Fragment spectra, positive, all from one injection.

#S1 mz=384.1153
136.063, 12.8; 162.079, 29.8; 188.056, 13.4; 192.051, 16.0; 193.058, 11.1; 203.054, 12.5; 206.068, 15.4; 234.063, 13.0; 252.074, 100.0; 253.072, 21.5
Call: Likely S-N6-succinyladenosine, O=C(O)CC(Nc1ncnc2c1ncn2C1OC(CO)C(O)C1O)C(=O)O (C14H17N5O8, [M+H]+). Class: Purine nucleosides. tR 0.8 min.
Possible structures for C14H17N5O8 [M+H]+ (probability): 78% S-N6-succinyladenosine, O=C(O)CC(Nc1ncnc2c1ncn2C1OC(CO)C(O)C1O)C(=O)O; 22% not listed
Annotated peaks: 136.063 = C5H6N5+ protonated adenine; 252.074 = C9H10N5O4+

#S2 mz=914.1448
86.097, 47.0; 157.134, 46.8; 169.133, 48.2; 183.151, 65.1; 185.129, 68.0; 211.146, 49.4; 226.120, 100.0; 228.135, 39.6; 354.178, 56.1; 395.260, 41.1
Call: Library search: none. No formula scored well. Small ions: 86.097 C5H12N+. tR 4.7 min.

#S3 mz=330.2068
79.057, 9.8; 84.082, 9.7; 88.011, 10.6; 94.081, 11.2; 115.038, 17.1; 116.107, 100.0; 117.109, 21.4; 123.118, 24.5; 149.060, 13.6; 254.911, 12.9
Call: Tentative composition C20H28NO3+. tR 3.0 min.
Annotated peaks: 84.082 = C5H10N+; 115.038 = C5H7O3+; 116.107 = C6H14NO+; 123.118 = C9H15+; 149.060 = C9H9O2+

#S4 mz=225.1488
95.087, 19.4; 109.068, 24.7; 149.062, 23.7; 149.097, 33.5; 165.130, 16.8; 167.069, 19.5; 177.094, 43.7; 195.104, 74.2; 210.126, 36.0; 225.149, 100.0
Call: Ion formula C13H21O3+; adduct and structure open. tR 5.2 min.

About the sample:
Organism or sample type: Homo sapiens
Instrument: maXis
Material: breast milk
Method: RPLC positive mode, maXis impact HD
Study: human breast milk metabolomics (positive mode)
